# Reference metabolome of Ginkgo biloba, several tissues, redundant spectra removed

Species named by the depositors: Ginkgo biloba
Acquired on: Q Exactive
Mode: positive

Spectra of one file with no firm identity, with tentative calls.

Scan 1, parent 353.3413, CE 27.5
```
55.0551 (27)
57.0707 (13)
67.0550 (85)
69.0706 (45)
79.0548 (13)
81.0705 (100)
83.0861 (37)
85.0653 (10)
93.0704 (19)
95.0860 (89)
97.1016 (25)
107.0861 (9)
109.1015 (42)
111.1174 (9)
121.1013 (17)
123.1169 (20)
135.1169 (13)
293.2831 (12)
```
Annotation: Likely the lipid FA 23:1 (C23H44O2, [M+H]+). (p = 0.81).
Peak formulas, by exact mass: m/z 55.0551 C4H7+ | m/z 57.0707 C4H9+ | m/z 67.0550 C5H7+ | m/z 69.0706 C5H9+ | m/z 79.0548 C6H7+ | m/z 81.0705 C6H9+ | m/z 83.0861 C6H11+ | m/z 85.0653 C5H9O+ | m/z 93.0704 C7H9+ | m/z 95.0860 C7H11+ | m/z 97.1016 C7H13+ | m/z 107.0861 C8H11+ | m/z 109.1015 C8H13+ | m/z 111.1174 C8H15+ | m/z 121.1013 C9H13+ | m/z 123.1169 C9H15+ | m/z 135.1169 C10H15+

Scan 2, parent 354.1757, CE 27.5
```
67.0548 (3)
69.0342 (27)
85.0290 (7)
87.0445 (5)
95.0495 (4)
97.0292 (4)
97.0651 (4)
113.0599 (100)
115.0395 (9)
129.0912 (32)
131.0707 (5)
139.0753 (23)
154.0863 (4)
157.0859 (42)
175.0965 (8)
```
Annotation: Likely formula C14H24O9 ([M+NH4]+, ion C14H28NO9+). (p = 0.78).
Peak formulas, by exact mass: m/z 69.0342 C4H5O+ | m/z 85.0290 C4H5O2+ | m/z 87.0445 C4H7O2+ | m/z 95.0495 C6H7O+ | m/z 113.0599 C6H9O2+ | m/z 115.0395 C5H7O3+ | m/z 129.0912 C7H13O2+ | m/z 131.0707 C6H11O3+ | m/z 139.0753 C8H11O2+ | m/z 154.0863 C8H12NO2+ | m/z 157.0859 C8H13O3+ | m/z 175.0965 C8H15O4+

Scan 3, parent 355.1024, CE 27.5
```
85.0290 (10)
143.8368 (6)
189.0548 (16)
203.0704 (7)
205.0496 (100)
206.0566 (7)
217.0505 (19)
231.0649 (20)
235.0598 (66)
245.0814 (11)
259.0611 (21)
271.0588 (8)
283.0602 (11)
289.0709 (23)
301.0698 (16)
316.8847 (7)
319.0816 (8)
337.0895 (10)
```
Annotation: [M+H]+ of C16H18O9; best candidate, uncertain: Biflorin, Cc1cc(=O)c2c(O)c(C3OC(CO)C(O)C(O)C3O)c(O)cc2o1. Likely class: Organooxygen compounds. (p = 0.59).
Peak formulas, by exact mass: m/z 85.0290 C4H5O2+ | m/z 189.0548 C11H9O3+ | m/z 203.0704 C12H11O3+ | m/z 205.0496 C11H9O4+ | m/z 217.0505 C12H9O4+ | m/z 231.0649 C13H11O4+ | m/z 235.0598 C12H11O5+ | m/z 245.0814 C14H13O4+ | m/z 259.0611 C14H11O5+ loss of C2H8O4 | m/z 283.0602 C16H11O5+ loss of H8O4 | m/z 289.0709 C15H13O6+ loss of CH6O3 | m/z 319.0816 C16H15O7+ loss of 2 H2O
Possible structures for C16H18O9 [M+H]+ (probability): Biflorin, Cc1cc(=O)c2c(O)c(C3OC(CO)C(O)C(O)C3O)c(O)cc2o1, p=0.59 | Isobiflorin, Cc1cc(=O)c2c(O)cc(O)c(C3OC(CO)C(O)C(O)C3O)c2o1, p=0.05 | something else, p=0.36

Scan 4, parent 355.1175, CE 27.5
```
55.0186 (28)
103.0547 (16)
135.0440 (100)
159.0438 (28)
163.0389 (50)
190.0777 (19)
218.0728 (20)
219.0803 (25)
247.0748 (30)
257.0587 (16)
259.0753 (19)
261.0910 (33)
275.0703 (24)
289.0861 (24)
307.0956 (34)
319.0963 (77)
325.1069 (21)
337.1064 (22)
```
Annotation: [M+H]+ of C20H18O6; a weak lead is COc1cc(C=CC=O)cc2c1OC(c1ccc3c(c1)OCO3)C2CO or something close to it. (p = 0.50).
Peak formulas, by exact mass: m/z 55.0186 C3H3O+ | m/z 103.0547 C8H7+ | m/z 135.0440 C8H7O2+ | m/z 159.0438 C10H7O2+ | m/z 163.0389 C9H7O3+ | m/z 190.0777 C15H10+• | m/z 218.0728 C16H10O+• | m/z 219.0803 C16H11O+ | m/z 247.0748 C17H11O2+ | m/z 259.0753 C18H11O2+ loss of C2H8O4 | m/z 261.0910 C18H13O2+ loss of C2H6O4 | m/z 275.0703 C18H11O3+ loss of C2H8O3 | m/z 289.0861 C19H13O3+ loss of CH6O3 | m/z 319.0963 C20H15O4+ loss of 2 H2O | m/z 325.1069 C19H17O5+ loss of CH2O | m/z 337.1064 C20H17O5+ loss of H2O
Possible structures for C20H18O6 [M+H]+ (probability): COc1cc(C=CC=O)cc2c1OC(c1ccc3c(c1)OCO3)C2CO, p=0.31 | Sesamin, c1cc2c(cc1C1OCC3C(c4ccc5c(c4)OCO5)OCC13)OCO2, p=0.04 | something else, p=0.65

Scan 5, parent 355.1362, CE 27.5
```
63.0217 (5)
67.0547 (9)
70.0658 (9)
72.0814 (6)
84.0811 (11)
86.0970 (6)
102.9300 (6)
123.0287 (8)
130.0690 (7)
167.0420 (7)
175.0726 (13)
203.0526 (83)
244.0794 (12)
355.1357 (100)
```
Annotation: Losses from the precursor: C6H12O6 to 175.0726. Low-mass fragments fit 86.0970 C5H12N+, 84.0811 C5H10N+, 72.0814 C4H10N+, 67.0547 C5H7+. No formula scored well. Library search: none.

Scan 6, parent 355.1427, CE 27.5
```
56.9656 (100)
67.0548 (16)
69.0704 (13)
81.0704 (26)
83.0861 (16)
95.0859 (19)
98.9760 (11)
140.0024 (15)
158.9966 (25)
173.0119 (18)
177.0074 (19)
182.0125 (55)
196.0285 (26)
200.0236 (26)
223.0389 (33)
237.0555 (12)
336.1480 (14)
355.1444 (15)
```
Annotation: Low-mass fragments fit 95.0859 C7H11+, 83.0861 C6H11+, 81.0704 C6H9+, 69.0704 C5H9+, 67.0548 C5H7+. No formula scored well. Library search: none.

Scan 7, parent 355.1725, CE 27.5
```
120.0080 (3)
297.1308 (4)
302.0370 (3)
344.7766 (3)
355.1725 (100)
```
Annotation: Ion formula probably C16H28NaO7+.

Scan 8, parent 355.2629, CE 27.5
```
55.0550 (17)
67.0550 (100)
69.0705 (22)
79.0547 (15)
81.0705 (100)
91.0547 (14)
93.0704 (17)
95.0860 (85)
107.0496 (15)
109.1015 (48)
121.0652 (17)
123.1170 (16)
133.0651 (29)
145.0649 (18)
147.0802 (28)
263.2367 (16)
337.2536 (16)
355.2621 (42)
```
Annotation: Likely Ginkgolic acid 17:2, CCCCCC=CCC=CCCCCCCCc1cccc(O)c1C(=O)O or a close isomer (C24H36O3, [M+H-H2O]+). (p = 0.76).
Peak formulas, by exact mass: m/z 55.0550 C4H7+ | m/z 67.0550 C5H7+ | m/z 69.0705 C5H9+ | m/z 79.0547 C6H7+ | m/z 81.0705 C6H9+ | m/z 91.0547 C7H7+ | m/z 93.0704 C7H9+ | m/z 95.0860 C7H11+ | m/z 107.0496 C7H7O+ | m/z 109.1015 C8H13+ | m/z 121.0652 C8H9O+ | m/z 123.1170 C9H15+ | m/z 133.0651 C9H9O+ | m/z 145.0649 C10H9O+ | m/z 147.0802 C10H11O+ | m/z 263.2367 C18H31O+ loss of C6H4O | m/z 337.2536 C24H33O+ loss of H2O | m/z 355.2621 C24H35O2+ (precursor)

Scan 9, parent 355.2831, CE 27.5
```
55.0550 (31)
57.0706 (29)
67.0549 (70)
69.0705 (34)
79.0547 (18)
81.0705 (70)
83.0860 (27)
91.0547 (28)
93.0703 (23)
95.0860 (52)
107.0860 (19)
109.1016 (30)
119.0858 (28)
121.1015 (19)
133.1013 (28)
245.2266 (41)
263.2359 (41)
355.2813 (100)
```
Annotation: Low-mass fragments fit 133.1013 C10H13+, 121.1015 C9H13+, 119.0858 C9H11+, 109.1016 C8H13+, 107.0860 C8H11+, 95.0860 C7H11+, 93.0703 C7H9+, 91.0547 C7H7+, 83.0860 C6H11+, 81.0705 C6H9+, 79.0547 C6H7+, 69.0705 C5H9+. No formula scored well. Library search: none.

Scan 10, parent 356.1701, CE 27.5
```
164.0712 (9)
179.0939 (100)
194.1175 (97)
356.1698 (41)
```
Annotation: Ion formula probably C17H26NO7+. (p = 0.81).
Peak formulas, by exact mass: m/z 164.0712 C9H10NO2+ | m/z 179.0939 C10H13NO2+• | m/z 194.1175 C11H16NO2+ | m/z 356.1698 C17H26NO7+ (precursor)

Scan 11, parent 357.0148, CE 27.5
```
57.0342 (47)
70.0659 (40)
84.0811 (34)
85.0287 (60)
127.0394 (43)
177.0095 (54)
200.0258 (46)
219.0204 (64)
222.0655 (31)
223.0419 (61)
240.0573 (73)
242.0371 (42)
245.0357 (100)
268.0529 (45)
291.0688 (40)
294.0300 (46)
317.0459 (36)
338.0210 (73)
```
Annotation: Low-mass fragments fit 127.0394 C6H7O3+, 85.0287 C4H5O2+, 84.0811 C5H10N+. No formula scored well. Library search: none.

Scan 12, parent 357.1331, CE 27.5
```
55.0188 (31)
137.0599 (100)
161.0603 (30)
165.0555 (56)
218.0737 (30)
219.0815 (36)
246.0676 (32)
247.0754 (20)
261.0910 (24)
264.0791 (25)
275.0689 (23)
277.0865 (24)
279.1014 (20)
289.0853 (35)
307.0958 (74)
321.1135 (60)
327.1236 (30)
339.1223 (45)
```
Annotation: [M+H]+ of C20H20O6; a weak lead is Balanophonin, COc1cc(C2Oc3c(OC)cc(C=CC=O)cc3C2CO)ccc1O or something close to it. (p = 0.51).
Peak formulas, by exact mass: m/z 55.0188 C3H3O+ | m/z 137.0599 C8H9O2+ | m/z 161.0603 C10H9O2+ | m/z 165.0555 C9H9O3+ | m/z 218.0737 C16H10O+• | m/z 219.0815 C16H11O+ | m/z 246.0676 C17H10O2+• | m/z 247.0754 C17H11O2+ | m/z 261.0910 C18H13O2+ loss of C2H8O4 | m/z 264.0791 C17H12O3+• | m/z 277.0865 C18H13O3+ loss of C2H8O3 | m/z 279.1014 C18H15O3+ loss of C2H6O3 | m/z 289.0853 C19H13O3+ loss of CH8O3 | m/z 321.1135 C20H17O4+ loss of 2 H2O | m/z 327.1236 C19H19O5+ loss of CH2O | m/z 339.1223 C20H19O5+ loss of H2O
Possible structures for C20H20O6 [M+H]+ (probability): Balanophonin, COc1cc(C2Oc3c(OC)cc(C=CC=O)cc3C2CO)ccc1O, p=0.43 | COc1cc2c(cc1O)-c1c(OC)cc(C=CC=O)cc1C(CO)C2O, p=0.04 | something else, p=0.53

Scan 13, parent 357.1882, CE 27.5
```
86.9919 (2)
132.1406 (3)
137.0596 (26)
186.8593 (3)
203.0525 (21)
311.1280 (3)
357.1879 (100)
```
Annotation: Formula candidates: C22H29O2S+, score 0.64; C16H30NaO7+, score 0.11. Under C22H29O2S+: fragment formulas: 203.0525 C12H11OS+, 137.0596 C8H9O2+. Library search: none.

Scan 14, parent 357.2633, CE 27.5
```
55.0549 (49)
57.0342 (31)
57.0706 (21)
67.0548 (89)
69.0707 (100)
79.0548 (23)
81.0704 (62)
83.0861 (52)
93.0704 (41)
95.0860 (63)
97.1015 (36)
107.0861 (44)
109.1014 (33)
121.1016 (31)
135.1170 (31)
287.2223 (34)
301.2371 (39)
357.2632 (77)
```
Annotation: Ion formula probably C20H37O5+. (p = 0.75).
Peak formulas, by exact mass: m/z 55.0549 C4H7+ | m/z 57.0342 C3H5O+ | m/z 57.0706 C4H9+ | m/z 67.0548 C5H7+ | m/z 69.0707 C5H9+ | m/z 79.0548 C6H7+ | m/z 81.0704 C6H9+ | m/z 83.0861 C6H11+ | m/z 93.0704 C7H9+ | m/z 95.0860 C7H11+ | m/z 97.1015 C7H13+ | m/z 107.0861 C8H11+ | m/z 109.1014 C8H13+ | m/z 121.1016 C9H13+ | m/z 135.1170 C10H15+ | m/z 287.2223 C16H31O4+ loss of C4H6O | m/z 301.2371 C17H33O4+ loss of C3H4O | m/z 357.2632 C20H37O5+ (precursor)

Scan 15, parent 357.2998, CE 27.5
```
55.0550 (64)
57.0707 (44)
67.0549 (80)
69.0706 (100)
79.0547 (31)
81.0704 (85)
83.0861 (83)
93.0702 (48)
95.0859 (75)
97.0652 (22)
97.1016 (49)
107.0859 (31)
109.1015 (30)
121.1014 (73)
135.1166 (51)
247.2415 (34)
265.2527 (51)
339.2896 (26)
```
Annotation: A weak lead: MG 18:1, C21H40O4, [M+H]+. (p = 0.51).
Peak formulas, by exact mass: m/z 55.0550 C4H7+ | m/z 57.0707 C4H9+ | m/z 67.0549 C5H7+ | m/z 69.0706 C5H9+ | m/z 79.0547 C6H7+ | m/z 81.0704 C6H9+ | m/z 83.0861 C6H11+ | m/z 93.0702 C7H9+ | m/z 95.0859 C7H11+ | m/z 97.0652 C6H9O+ | m/z 97.1016 C7H13+ | m/z 107.0859 C8H11+ | m/z 109.1015 C8H13+ | m/z 121.1014 C9H13+ | m/z 135.1166 C10H15+ | m/z 247.2415 C18H31+ | m/z 265.2527 C18H33O+ loss of C3H8O3 | m/z 339.2896 C21H39O3+ loss of H2O
